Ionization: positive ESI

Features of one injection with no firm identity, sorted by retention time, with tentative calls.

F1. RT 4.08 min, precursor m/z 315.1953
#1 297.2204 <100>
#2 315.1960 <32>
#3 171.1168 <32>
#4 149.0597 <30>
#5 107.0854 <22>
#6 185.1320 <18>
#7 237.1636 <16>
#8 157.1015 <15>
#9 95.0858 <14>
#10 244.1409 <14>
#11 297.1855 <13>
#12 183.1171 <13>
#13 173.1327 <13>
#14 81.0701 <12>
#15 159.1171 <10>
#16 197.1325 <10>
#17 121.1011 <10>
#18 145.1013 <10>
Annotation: The ion is C20H27O3+.
Peak assignments: m/z 81.0701 C6H9+ | m/z 95.0858 C7H11+ | m/z 107.0854 C8H11+ | m/z 121.1011 C9H13+ loss of C11H14O3 | m/z 145.1013 C11H13+ loss of C9H14O3 | m/z 149.0597 C9H9O2+ loss of C11H18O | m/z 157.1015 C12H13+ loss of C8H14O3 | m/z 159.1171 C12H15+ loss of C8H12O3 | m/z 171.1168 C13H15+ loss of C7H12O3 | m/z 173.1327 C13H17+ loss of C7H10O3 | m/z 183.1171 C14H15+ loss of C6H12O3 | m/z 185.1320 C14H17+ loss of C6H10O3 | m/z 197.1325 C15H17+ loss of C5H10O3 | m/z 237.1636 C18H21+ loss of C2H6O3 | m/z 297.1855 C20H25O2+ loss of H2O | m/z 315.1960 C20H27O3+ precursor

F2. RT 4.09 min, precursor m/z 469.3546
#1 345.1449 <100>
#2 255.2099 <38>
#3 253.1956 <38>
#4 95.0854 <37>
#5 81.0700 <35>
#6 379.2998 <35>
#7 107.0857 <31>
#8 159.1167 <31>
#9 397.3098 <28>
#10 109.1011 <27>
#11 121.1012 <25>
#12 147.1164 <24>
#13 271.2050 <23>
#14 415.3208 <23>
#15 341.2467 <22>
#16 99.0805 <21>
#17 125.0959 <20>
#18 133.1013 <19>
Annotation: Low-mass fragments fit 159.1167 C12H15+, 147.1164 C11H15+, 133.1013 C10H13+, 121.1012 C9H13+, 109.1011 C8H13+, 107.0857 C8H11+, 99.0805 C6H11O+, 95.0854 C7H11+, 81.0700 C6H9+.

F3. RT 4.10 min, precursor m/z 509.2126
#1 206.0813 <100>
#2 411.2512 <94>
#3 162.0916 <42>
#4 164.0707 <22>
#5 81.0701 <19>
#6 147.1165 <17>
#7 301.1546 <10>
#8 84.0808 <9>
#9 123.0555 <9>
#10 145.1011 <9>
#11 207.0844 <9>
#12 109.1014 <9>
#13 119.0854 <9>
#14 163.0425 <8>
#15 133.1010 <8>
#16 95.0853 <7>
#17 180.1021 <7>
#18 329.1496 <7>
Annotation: Low-mass fragments fit 147.1165 C11H15+, 145.1011 C11H13+, 133.1010 C10H13+, 123.0555 C6H7N2O+, 119.0854 C9H11+, 109.1014 C8H13+, 95.0853 C7H11+, 84.0808 C5H10N+, 81.0701 C6H9+.

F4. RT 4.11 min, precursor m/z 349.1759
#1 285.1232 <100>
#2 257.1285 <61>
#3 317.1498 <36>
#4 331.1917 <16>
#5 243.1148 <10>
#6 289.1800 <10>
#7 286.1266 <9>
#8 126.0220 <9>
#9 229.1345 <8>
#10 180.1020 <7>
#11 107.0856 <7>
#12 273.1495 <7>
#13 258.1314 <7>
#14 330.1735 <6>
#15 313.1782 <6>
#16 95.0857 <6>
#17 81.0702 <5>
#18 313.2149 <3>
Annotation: Likely formula C18H24N2O5 ([M+H]+, ion C18H25N2O5+).
Peak assignments: m/z 81.0702 C6H9+ | m/z 95.0857 C7H11+ | m/z 107.0856 C8H11+ | m/z 180.1020 C10H14NO2+ loss of C8H11NO3 | m/z 229.1345 C14H17N2O+ loss of C4H8O4 | m/z 257.1285 C15H17N2O2+ loss of C3H8O3 | m/z 273.1495 C17H21O3+ loss of CH4N2O2 | m/z 285.1232 C16H17N2O3+ loss of C2H8O2 | m/z 317.1498 C17H21N2O4+ loss of CH4O

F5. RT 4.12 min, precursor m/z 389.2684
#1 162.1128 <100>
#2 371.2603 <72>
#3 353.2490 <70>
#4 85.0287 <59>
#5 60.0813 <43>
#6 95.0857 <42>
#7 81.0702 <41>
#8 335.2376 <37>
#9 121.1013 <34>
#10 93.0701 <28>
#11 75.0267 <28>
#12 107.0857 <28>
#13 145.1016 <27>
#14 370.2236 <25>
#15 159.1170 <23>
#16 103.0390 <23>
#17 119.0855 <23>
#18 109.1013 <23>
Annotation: Likely formula C24H36O4 ([M+H]+, ion C24H37O4+). Likely class: Steroids and steroid derivatives.
Peak assignments: m/z 81.0702 C6H9+ | m/z 85.0287 C4H5O2+ | m/z 93.0701 C7H9+ | m/z 95.0857 C7H11+ | m/z 103.0390 C4H7O3+ | m/z 107.0857 C8H11+ | m/z 109.1013 C8H13+ | m/z 119.0855 C9H11+ | m/z 121.1013 C9H13+ | m/z 145.1016 C11H13+ | m/z 159.1170 C12H15+ | m/z 335.2376 C24H31O+ loss of 3 H2O | m/z 353.2490 C24H33O2+ loss of 2 H2O
Candidates for C24H36O4 [M+H]+, with the chance of each: 3,12-Diketocholanic acid, CC(CCC(=O)O)C1CCC2C3CCC4CC(=O)CCC4(C)C3CC(=O)C12C (0.34) | 3,7-Diketocholanic acid, CC(CCC(=O)O)C1CCC2C3C(=O)CC4CC(=O)CCC4(C)C3CCC12C (0.07) | 3,6-Diketocholanic acid, CC(CCC(=O)O)C1CCC2C3CC(=O)C4CC(=O)CCC4(C)C3CCC12C (0.04) | CC1OC(=O)C=C1C1CCC2(O)C3CCC4CC(O)CCC4(C)C3CCC12C (0.03) | none of these (0.52)

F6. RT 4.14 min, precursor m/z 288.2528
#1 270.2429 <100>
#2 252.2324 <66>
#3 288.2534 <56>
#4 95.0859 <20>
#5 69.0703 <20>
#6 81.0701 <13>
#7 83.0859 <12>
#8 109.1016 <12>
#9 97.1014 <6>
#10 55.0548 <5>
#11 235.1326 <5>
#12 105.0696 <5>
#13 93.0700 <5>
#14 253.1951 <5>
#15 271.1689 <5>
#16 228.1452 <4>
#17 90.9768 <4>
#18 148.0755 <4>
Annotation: A weak lead: SPB 16:1;O3, C16H33NO3, [M+H]+.
Peak assignments: m/z 55.0548 C4H7+ | m/z 69.0703 C5H9+ | m/z 81.0701 C6H9+ | m/z 83.0859 C6H11+ | m/z 93.0700 C7H9+ loss of C9H25NO3 | m/z 95.0859 C7H11+ loss of C9H23NO3 | m/z 97.1014 C7H13+ loss of C9H21NO3 | m/z 105.0696 C8H9+ loss of C8H25NO3 | m/z 109.1016 C8H13+ loss of C8H21NO3 | m/z 252.2324 C16H30NO+ loss of 2 H2O | m/z 270.2429 C16H32NO2+ loss of H2O | m/z 288.2534 C16H34NO3+ precursor

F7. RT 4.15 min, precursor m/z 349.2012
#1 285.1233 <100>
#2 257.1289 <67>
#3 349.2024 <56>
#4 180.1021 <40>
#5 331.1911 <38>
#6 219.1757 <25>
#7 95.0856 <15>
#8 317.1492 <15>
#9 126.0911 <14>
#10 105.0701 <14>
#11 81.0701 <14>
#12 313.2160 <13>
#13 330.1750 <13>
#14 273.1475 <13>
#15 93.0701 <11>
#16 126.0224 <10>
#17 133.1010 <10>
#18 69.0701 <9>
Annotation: Likely formula C20H28O5 ([M+H]+, ion C20H29O5+). Much of the strong signal is not assigned to this ion.

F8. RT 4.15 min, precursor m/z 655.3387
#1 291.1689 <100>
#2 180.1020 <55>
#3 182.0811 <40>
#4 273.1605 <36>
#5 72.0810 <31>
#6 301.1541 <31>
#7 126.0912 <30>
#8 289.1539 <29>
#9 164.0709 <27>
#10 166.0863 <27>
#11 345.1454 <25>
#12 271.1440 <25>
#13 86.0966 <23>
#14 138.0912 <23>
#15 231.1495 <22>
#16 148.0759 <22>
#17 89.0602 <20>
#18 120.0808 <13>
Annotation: Low-mass fragments fit 120.0808 C8H10N+, 89.0602 C4H9O2+, 86.0966 C5H12N+, 72.0810 C4H10N+. Possible markers: 89.0602 (polyethylene glycol unit), 86.0966 (leucine or isoleucine immonium).

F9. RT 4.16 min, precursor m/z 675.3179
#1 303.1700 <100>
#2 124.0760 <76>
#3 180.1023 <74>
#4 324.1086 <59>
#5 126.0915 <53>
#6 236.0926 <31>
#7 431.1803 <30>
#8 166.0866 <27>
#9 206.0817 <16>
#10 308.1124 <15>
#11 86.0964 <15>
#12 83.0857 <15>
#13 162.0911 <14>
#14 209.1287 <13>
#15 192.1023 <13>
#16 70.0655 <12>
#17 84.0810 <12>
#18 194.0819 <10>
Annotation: Low-mass fragments fit 126.0915 C7H12NO+, 124.0760 C7H10NO+, 86.0964 C5H12N+, 84.0810 C5H10N+, 83.0857 C6H11+, 70.0655 C4H8N+.

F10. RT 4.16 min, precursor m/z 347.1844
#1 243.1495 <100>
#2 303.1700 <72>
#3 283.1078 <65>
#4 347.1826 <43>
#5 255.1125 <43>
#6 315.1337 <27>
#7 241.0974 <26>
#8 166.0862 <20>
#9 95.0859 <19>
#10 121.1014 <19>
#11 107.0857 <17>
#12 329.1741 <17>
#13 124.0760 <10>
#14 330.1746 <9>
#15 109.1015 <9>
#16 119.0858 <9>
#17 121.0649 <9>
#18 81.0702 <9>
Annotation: Precursor loses H2O to 329.1741. Low-mass fragments fit 124.0760 C7H10NO+, 121.1014 C9H13+, 121.0649 C8H9O+, 119.0858 C9H11+, 109.1015 C8H13+, 107.0857 C8H11+, 95.0859 C7H11+, 81.0702 C6H9+.

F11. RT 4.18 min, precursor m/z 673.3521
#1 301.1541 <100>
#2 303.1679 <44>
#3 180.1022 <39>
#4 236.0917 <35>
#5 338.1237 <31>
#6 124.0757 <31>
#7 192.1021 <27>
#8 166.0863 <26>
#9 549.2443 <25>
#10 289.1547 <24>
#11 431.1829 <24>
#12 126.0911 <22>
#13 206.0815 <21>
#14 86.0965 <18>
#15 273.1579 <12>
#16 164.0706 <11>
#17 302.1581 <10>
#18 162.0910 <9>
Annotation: Low-mass fragments fit 124.0757 C7H10NO+, 86.0965 C5H12N+. Possible markers: 86.0965 (leucine or isoleucine immonium).

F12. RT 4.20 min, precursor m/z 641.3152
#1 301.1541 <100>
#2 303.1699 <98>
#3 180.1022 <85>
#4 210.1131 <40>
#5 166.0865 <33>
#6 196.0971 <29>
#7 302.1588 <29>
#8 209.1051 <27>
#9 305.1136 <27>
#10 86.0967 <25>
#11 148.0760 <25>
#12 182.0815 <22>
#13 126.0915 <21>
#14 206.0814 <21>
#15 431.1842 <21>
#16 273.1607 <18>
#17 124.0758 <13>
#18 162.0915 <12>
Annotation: Low-mass fragments fit 126.0915 C7H12NO+, 124.0758 C7H10NO+, 86.0967 C5H12N+. Possible markers: 86.0967 (leucine or isoleucine immonium).

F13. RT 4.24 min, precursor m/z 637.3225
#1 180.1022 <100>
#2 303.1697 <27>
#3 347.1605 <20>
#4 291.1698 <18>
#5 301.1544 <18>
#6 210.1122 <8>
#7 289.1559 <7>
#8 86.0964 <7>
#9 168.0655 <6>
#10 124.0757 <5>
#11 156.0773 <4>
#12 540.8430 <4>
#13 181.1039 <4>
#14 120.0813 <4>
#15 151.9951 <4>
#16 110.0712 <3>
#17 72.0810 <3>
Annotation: Ion formula probably C30H51N2NaO9P+. This ion alone may not settle the call.
Peak assignments: m/z 86.0964 C5H12N+ | m/z 124.0757 C7H10NO+ | m/z 168.0655 C8H10NO3+ | m/z 180.1022 C10H14NO2+ | m/z 210.1122 C11H16NO3+

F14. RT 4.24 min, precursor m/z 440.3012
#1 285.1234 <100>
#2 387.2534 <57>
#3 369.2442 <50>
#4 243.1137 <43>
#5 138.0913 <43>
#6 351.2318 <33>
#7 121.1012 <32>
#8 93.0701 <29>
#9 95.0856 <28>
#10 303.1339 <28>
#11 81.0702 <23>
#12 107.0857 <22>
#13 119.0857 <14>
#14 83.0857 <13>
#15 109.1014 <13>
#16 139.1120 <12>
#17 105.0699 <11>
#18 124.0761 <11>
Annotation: Ion formula probably C24H42NO6+.
Peak assignments: m/z 81.0702 C6H9+ | m/z 83.0857 C6H11+ | m/z 93.0701 C7H9+ | m/z 95.0856 C7H11+ | m/z 105.0699 C8H9+ | m/z 107.0857 C8H11+ | m/z 109.1014 C8H13+ | m/z 119.0857 C9H11+ | m/z 121.1012 C9H13+ | m/z 139.1120 C9H15O+ | m/z 351.2318 C24H31O2+ loss of H11NO4 | m/z 369.2442 C24H33O3+ loss of H9NO3 | m/z 387.2534 C24H35O4+ loss of 2 H2O + NH3

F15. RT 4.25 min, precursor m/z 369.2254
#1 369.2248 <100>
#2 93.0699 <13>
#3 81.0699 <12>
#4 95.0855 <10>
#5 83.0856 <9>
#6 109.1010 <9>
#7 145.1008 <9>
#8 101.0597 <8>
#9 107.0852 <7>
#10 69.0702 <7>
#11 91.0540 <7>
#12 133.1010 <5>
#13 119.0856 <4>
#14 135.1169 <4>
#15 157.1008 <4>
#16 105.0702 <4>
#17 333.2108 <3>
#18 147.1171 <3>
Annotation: Low-mass fragments fit 157.1008 C12H13+, 147.1171 C11H15+, 145.1008 C11H13+, 135.1169 C10H15+, 133.1010 C10H13+, 119.0856 C9H11+, 109.1010 C8H13+, 107.0852 C8H11+, 105.0702 C8H9+, 101.0597 C5H9O2+, 95.0855 C7H11+, 93.0699 C7H9+, 91.0540 C7H7+, 83.0856 C6H11+, 81.0699 C6H9+, 69.0702 C5H9+. Possible markers: 91.0540 (benzyl or tropylium).
